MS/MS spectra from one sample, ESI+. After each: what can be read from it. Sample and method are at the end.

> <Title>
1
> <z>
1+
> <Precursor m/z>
466.4100
89.060, 999
133.086, 539
239.149, 273 = C10H23O6+
71.086, 243 = C5H11+
57.070, 233 = C4H9+
85.101, 167 = C6H13+
449.384, 106 = C25H53O6+ (loss of NH3)
177.112, 99
73.065, 49 = C4H9O+
151.097, 42 = C6H15O4+
83.086, 39
97.101, 37
447.346, 36
69.070, 35
90.063, 34
450.386, 33
117.091, 33
240.152, 32
134.089, 30
195.123, 26
107.070, 25
111.117, 21
Result: [M+NH4]+ of C25H52O6; a weak lead is CCCCCCCCCCCCCCCOCCOCCOCCOCCOCCO or something close to it. Likely class: Organooxygen compounds. Confidence 0.52. Retention time: 319 s.
Ranked candidates for C25H52O6 [M+NH4]+: 0.52 CCCCCCCCCCCCCCCOCCOCCOCCOCCOCCO | 0.48 not listed

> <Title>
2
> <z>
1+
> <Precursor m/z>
523.3600
523.360, 999 = C28H52NaO7+ precursor
89.060, 292
73.029, 164 = C3H5O2+
133.086, 127
71.086, 116 = C5H11+
57.070, 105 = C4H9+
85.101, 82 = C6H13+
283.175, 69 = C12H27O7+
177.113, 52
310.282, 47
311.285, 37
87.044, 34 = C4H7O2+
69.070, 31 = C5H9+
81.070, 29 = C6H9+
211.094, 28 = C9H16NaO4+
97.101, 25 = C7H13+
59.050, 17 = C3H7O+
95.085, 16 = C7H11+
481.246, 16
55.055, 15 = C4H7+
73.065, 14 = C4H9O+
109.101, 14 = C8H13+
Result: Tentative composition C28H52NaO7+. Retention time: 322 s.

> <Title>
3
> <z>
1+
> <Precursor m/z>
520.3557
363.172, 999 = C20H28O4P+
307.109, 531 = C16H20O4P+
251.046, 486 = C12H12O4P+
419.234, 378 = C24H36O4P+
57.070, 309 = C4H9+
123.042, 281
364.176, 256
479.267, 239
475.300, 221 = C28H44O4P+ (loss of C2H7N)
89.060, 204
71.086, 200 = C5H11+
87.044, 178
143.107, 172
85.101, 139 = C6H13+
308.113, 130
59.050, 123 = C3H7O+
133.086, 120
95.085, 73 = C7H11+
492.404, 69
83.086, 54 = C6H11+
447.344, 48
99.080, 44 = C6H11O+
Result: Ion C30H51NO4P+, likely [M+NH4]+ of C30H47O4P; structure open. This scan alone may not settle the call. Confidence 0.72. Retention time: 326 s.
Ranked candidates for C30H47O4P [M+NH4]+: 0.35 bis(2,4-ditert-butylphenyl) ethyl phosphate, CCOP(=O)(Oc1ccc(C(C)(C)C)cc1C(C)(C)C)Oc1ccc(C(C)(C)C)cc1C(C)(C)C | 0.65 not listed

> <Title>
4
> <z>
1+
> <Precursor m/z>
590.3888
257.029, 999 = C10H9O8+
313.091, 129 = C14H17O8+
183.029, 116 = C8H7O5+
258.033, 99
165.019, 95 = C8H5O4+
211.024, 92 = C9H7O6+
209.008, 80 = C9H5O6+
239.019, 61 = C10H7O7+
89.060, 58 = C4H9O2+
255.013, 51 = C10H7O8+
57.070, 50 = C4H9+
167.034, 49 = C8H7O4+
411.363, 45 = C29H47O+
237.002, 34
139.039, 31
210.011, 31
369.155, 28
238.006, 26
71.086, 26
95.049, 26
133.086, 25
87.044, 24
Result: Tentative composition C30H56NO10+. Confidence 0.69. Retention time: 325 s.

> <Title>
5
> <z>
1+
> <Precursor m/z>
441.3747
95.086, 999 = C7H11+
109.101, 836 = C8H13+
121.101, 521 = C9H13+
405.352, 480 = C30H45+ (loss of 2 H2O)
123.117, 420 = C9H15+
107.086, 409 = C8H11+
83.086, 394 = C6H11+
81.070, 379 = C6H9+
119.086, 373 = C9H11+
135.117, 352 = C10H15+
69.070, 344 = C5H9+
191.179, 324 = C14H23+
149.133, 321 = C11H17+
441.371, 318 = C30H49O2+ precursor
133.101, 292 = C10H13+
205.195, 292 = C15H25+
423.365, 287 = C30H47O+ (loss of H2O)
175.148, 271 = C13H19+
137.133, 252 = C10H17+
161.133, 220 = C12H17+
231.210, 216 = C17H27+
147.117, 215 = C11H15+
Result: Ion formula C30H49O2+; adduct and structure open. Likely class: Prenol lipids. This scan alone may not settle the call. Confidence 0.95. Retention time: 317 s.

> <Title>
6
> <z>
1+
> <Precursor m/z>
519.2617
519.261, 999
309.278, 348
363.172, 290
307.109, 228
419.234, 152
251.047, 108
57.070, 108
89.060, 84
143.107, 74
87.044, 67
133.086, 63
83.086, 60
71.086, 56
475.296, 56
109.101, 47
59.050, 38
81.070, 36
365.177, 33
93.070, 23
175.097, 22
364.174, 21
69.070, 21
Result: By mass alone: 109.101 C8H13+, 93.070 C7H9+, 89.060 C4H9O2+, 87.044 C4H7O2+, 83.086 C6H11+, 81.070 C6H9+, 71.086 C5H11+, 69.070 C5H9+, 59.050 C3H7O+, 57.070 C4H9+. Retention time: 324 s.

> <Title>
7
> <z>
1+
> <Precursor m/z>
598.4905
89.060, 999
133.086, 508
71.086, 258 = C5H11+
57.070, 243 = C4H9+
85.101, 198 = C6H13+
177.112, 150
73.065, 71 = C4H9O+
87.044, 70 = C4H7O2+
97.101, 65 = C7H13+
117.091, 58 = C6H13O2+
83.086, 49 = C6H11+
69.070, 43 = C5H9+
59.050, 42 = C3H7O+
371.228, 40
90.063, 37
447.345, 36
111.117, 36
299.294, 35
221.138, 28
581.463, 26
99.117, 25
134.089, 23
Result: [M+NH4]+ of C31H64O9; a weak lead is CCCCCCCCCCCCCCCOCCOCCOCCOCCOCCOCCOCCOCCO or something close to it. Likely class: Organooxygen compounds. Confidence 0.64. Retention time: 317 s.
Ranked candidates for C31H64O9 [M+NH4]+: 0.64 CCCCCCCCCCCCCCCOCCOCCOCCOCCOCCOCCOCCOCCO | 0.36 not listed

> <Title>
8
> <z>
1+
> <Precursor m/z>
471.3645
471.368, 999 = C25H52NaO6+ precursor
89.060, 916
95.086, 598 = C7H11+
57.070, 465 = C4H9+
133.086, 450
81.070, 416 = C6H9+
71.086, 401 = C5H11+
109.101, 327 = C8H13+
83.086, 285 = C6H11+
97.101, 264 = C7H13+
85.101, 255 = C6H13+
155.106, 238 = C9H15O2+
69.070, 232 = C5H9+
95.049, 229 = C6H7O+
121.101, 206 = C9H13+
437.340, 200
107.085, 196 = C8H11+
137.133, 184 = C10H17+
177.112, 183
135.117, 178 = C10H15+
455.352, 174
109.065, 172 = C7H9O+
Result: Ion C25H52NaO6+, likely [M+Na]+ of C25H52O6; structure open. This ion alone may not settle the call. Confidence 0.74. Retention time: 321 s.

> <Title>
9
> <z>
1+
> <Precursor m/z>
538.4300
282.278, 999 = C18H36NO+
281.294, 311
299.305, 234
89.060, 181
283.284, 176
283.262, 167 = C18H35O2+
133.086, 90
71.086, 86 = C5H11+
57.070, 76 = C4H9+
300.309, 60
87.044, 58 = C4H7O2+
284.266, 37
85.101, 37
81.070, 32
83.086, 28
59.050, 24
447.346, 24
311.292, 24
97.101, 23
101.060, 23
95.086, 22
177.112, 22
Result: Tentative composition C28H60NO8+. Confidence 0.61. Retention time: 318 s.

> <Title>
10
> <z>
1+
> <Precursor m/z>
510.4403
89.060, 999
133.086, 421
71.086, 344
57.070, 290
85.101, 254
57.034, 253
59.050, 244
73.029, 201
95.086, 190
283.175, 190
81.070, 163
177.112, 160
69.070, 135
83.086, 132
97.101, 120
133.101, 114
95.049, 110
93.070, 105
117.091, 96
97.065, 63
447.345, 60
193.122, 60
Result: By mass alone: 133.101 C10H13+, 117.091 C6H13O2+, 97.101 C7H13+, 95.086 C7H11+, 93.070 C7H9+, 89.060 C4H9O2+, 85.101 C6H13+, 83.086 C6H11+, 81.070 C6H9+, 73.029 C3H5O2+, 71.086 C5H11+, 69.070 C5H9+, 59.050 C3H7O+, 57.070 C4H9+, 57.034 C3H5O+. Retention time: 321 s.

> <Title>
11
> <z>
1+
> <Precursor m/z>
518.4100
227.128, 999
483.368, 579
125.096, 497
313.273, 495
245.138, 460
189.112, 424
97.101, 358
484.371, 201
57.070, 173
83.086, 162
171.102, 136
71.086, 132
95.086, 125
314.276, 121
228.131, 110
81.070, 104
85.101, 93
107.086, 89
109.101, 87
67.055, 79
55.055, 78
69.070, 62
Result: By mass alone: 109.101 C8H13+, 107.086 C8H11+, 97.101 C7H13+, 95.086 C7H11+, 85.101 C6H13+, 83.086 C6H11+, 81.070 C6H9+, 71.086 C5H11+, 69.070 C5H9+, 67.055 C5H7+, 57.070 C4H9+, 55.055 C4H7+. Retention time: 321 s.

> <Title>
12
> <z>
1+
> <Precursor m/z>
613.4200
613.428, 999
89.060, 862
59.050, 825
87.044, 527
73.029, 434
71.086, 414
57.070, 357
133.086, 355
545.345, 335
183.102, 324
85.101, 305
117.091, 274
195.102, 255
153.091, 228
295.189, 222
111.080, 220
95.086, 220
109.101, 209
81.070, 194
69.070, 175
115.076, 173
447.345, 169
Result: By mass alone: 109.101 C8H13+, 95.086 C7H11+, 89.060 C4H9O2+, 87.044 C4H7O2+, 85.101 C6H13+, 81.070 C6H9+, 73.029 C3H5O2+, 71.086 C5H11+, 69.070 C5H9+, 59.050 C3H7O+, 57.070 C4H9+. Retention time: 320 s.

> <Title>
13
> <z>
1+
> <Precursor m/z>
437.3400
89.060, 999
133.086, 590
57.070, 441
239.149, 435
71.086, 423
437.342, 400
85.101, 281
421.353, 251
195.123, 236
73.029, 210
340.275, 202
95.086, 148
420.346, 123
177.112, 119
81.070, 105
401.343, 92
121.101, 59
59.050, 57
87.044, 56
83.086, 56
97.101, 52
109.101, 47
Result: By mass alone: 121.101 C9H13+, 97.101 C7H13+, 95.086 C7H11+, 89.060 C4H9O2+, 87.044 C4H7O2+, 85.101 C6H13+, 83.086 C6H11+, 81.070 C6H9+, 73.029 C3H5O2+, 71.086 C5H11+, 59.050 C3H7O+, 57.070 C4H9+. Retention time: 329 s.

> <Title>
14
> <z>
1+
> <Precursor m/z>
652.4997
309.278, 999 = C20H37O2+
310.281, 202
89.060, 150
133.086, 89
69.070, 29
83.086, 26
177.112, 24
95.086, 24
59.050, 22
81.070, 22
97.101, 20
Result: [M+NH4]+ of C34H66O10; a weak lead is CCCCCCCCC=CCCCCCCCC(=O)OCCOCCOCCOCCOCCOCCOCCOCCO or something close to it. Likely class: Fatty Acyls. Confidence 0.59. Retention time: 318 s.
Ranked candidates for C34H66O10 [M+NH4]+: 0.59 CCCCCCCCC=CCCCCCCCC(=O)OCCOCCOCCOCCOCCOCCOCCOCCO | 0.41 not listed

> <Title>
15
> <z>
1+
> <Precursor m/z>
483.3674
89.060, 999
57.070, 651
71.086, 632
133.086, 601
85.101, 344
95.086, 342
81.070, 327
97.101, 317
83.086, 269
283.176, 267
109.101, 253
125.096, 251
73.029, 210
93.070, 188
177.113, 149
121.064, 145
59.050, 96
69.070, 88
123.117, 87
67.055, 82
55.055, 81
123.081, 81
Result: Ranked ion formulas (unconfirmed): C28H51O6+ (score 0.73, explains 95%). If right, neutral C28H50O6, [M+H]+. Under C28H51O6+: assigned ions: 125.096 C8H13O+, 123.117 C9H15+, 123.081 C8H11O+, 121.064 C8H9O+, 109.101 C8H13+, 97.101 C7H13+, 95.086 C7H11+, 93.070 C7H9+, 85.101 C6H13+, 83.086 C6H11+, 81.070 C6H9+, 73.029 C3H5O2+, 71.086 C5H11+, 69.070 C5H9+, 67.055 C5H7+, 59.050 C3H7O+, 57.070 C4H9+, 55.055 C4H7+. Retention time: 322 s.

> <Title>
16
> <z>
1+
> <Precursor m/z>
537.5351
282.278, 999 = C18H36NO+
281.295, 323 = C18H37N2+
299.305, 239 = C18H39N2O+
283.282, 183
497.279, 77
537.535, 47 = C34H69N2O2+ precursor
300.308, 45
89.060, 22
57.070, 20
Result: [M+H]+ of C34H68N2O2; a weak lead is N-[2-(hexadecanoylamino)ethyl]hexadecanamide, CCCCCCCCCCCCCCCC(=O)NCCNC(=O)CCCCCCCCCCCCCCC or something close to it. Likely class: Fatty Acyls. Confidence 0.68. Retention time: 322 s.
Ranked candidates for C34H68N2O2 [M+H]+: 0.68 N-[2-(hexadecanoylamino)ethyl]hexadecanamide, CCCCCCCCCCCCCCCC(=O)NCCNC(=O)CCCCCCCCCCCCCCC | 0.32 not listed

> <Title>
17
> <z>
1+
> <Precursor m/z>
256.2634
256.263, 999 = C16H34NO+ precursor
84.081, 103 = C5H10N+
69.070, 82 = C5H9+
83.086, 78 = C6H11+
239.149, 72
70.065, 71 = C4H8N+
89.060, 64
133.086, 64
57.070, 59 = C4H9+
55.055, 53 = C4H7+
97.101, 48 = C7H13+
71.086, 43 = C5H11+
81.070, 24 = C6H9+
238.252, 19 = C16H32N+ (loss of H2O)
95.086, 16 = C7H11+
98.097, 11 = C6H12N+
104.995, 11
120.987, 11
109.101, 10 = C8H13+
172.087, 10
128.167, 10
195.139, 10
Result: Ion C16H34NO+, likely [M+H]+ of C16H33NO; structure open. Confidence 0.70. Retention time: 328 s.

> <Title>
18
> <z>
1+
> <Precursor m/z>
696.5261
309.278, 999 = C20H37O2+
89.060, 222 = C4H9O2+
310.282, 193
133.086, 115 = C6H13O3+
69.070, 33
95.086, 30
177.112, 29
83.086, 27
81.070, 25
Result: [M+NH4]+ of C36H70O11; a weak lead is CCCCCCCCC=CCCCCCCCC(=O)OCCOCCOCCOCCOCCOCCOCCOCCOCCO or something close to it. Likely class: Fatty Acyls. Confidence 0.65. Retention time: 318 s.
Ranked candidates for C36H70O11 [M+NH4]+: 0.65 CCCCCCCCC=CCCCCCCCC(=O)OCCOCCOCCOCCOCCOCCOCCOCCOCCO | 0.35 not listed

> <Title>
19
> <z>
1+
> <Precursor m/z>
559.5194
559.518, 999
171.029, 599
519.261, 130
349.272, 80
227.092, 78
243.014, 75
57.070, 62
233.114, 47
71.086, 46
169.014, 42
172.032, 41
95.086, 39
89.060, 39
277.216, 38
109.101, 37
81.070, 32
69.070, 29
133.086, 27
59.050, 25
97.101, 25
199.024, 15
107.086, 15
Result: Ion formula C34H68N2NaO2+; adduct and structure open. This ion alone may not settle the call. Retention time: 324 s.

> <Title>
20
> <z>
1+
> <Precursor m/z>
554.4636
89.060, 999
133.086, 554
71.086, 277 = C5H11+
57.070, 226 = C4H9+
85.101, 185 = C6H13+
177.112, 158
327.201, 85 = C14H31O8+
73.065, 62 = C4H9O+
97.101, 61 = C7H13+
537.436, 53 = C29H61O8+ (loss of NH3)
87.044, 49 = C4H7O2+
117.091, 48 = C6H13O2+
83.086, 45 = C6H11+
69.070, 41 = C5H9+
90.063, 37
134.089, 35
447.347, 35
111.117, 35
299.293, 33
73.029, 33
95.086, 31
81.070, 30
Result: [M+NH4]+ of C29H60O8; a weak lead is CCCCCCCCCCCCCCCOCCOCCOCCOCCOCCOCCOCCO or something close to it. Likely class: Organooxygen compounds. Confidence 0.65. Retention time: 319 s.
Ranked candidates for C29H60O8 [M+NH4]+: 0.65 CCCCCCCCCCCCCCCOCCOCCOCCOCCOCCOCCOCCO | 0.35 not listed

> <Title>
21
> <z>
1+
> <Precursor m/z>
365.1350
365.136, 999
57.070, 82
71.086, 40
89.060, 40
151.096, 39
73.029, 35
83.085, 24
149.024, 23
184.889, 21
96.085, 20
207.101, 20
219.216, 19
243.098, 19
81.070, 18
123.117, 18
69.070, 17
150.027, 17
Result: Ranked ion formulas (unconfirmed): C17H21N2O7+ (score 0.30, explains 84%). By mass alone: 123.117 C9H15+, 89.060 C4H9O2+, 83.085 C6H11+, 81.070 C6H9+, 73.029 C3H5O2+, 71.086 C5H11+, 69.070 C5H9+, 57.070 C4H9+. Retention time: 328 s.

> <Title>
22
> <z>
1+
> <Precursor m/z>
422.3854
89.060, 999
180.990, 501
195.123, 461 = C8H19O5+
133.086, 422
57.070, 267 = C4H9+
71.086, 266 = C5H11+
85.101, 197 = C6H13+
405.358, 178 = C23H49O5+ (loss of NH3)
162.979, 110
177.112, 82
152.995, 77
107.070, 73 = C4H11O3+
237.052, 67
73.029, 65 = C3H5O2+
151.096, 55 = C6H15O4+
73.065, 51 = C4H9O+
406.361, 50
196.127, 48
83.086, 46 = C6H11+
69.070, 46 = C5H9+
117.091, 44 = C6H13O2+
97.101, 39
Result: Ion C23H52NO5+, likely [M+NH4]+ of C23H48O5; structure open. Confidence 0.79. Retention time: 322 s.
Ranked candidates for C23H48O5 [M+NH4]+: 0.42 2-[2-[2-(2-pentadecoxyethoxy)ethoxy]ethoxy]ethanol, CCCCCCCCCCCCCCCOCCOCCOCCOCCO | 0.58 not listed

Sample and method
Organism or sample type: Homo sapiens
Mass spectrometer: Q Exactive
Time: day 7
Material: arm skin swab
Extract: ethanol-water (9:1)
Method: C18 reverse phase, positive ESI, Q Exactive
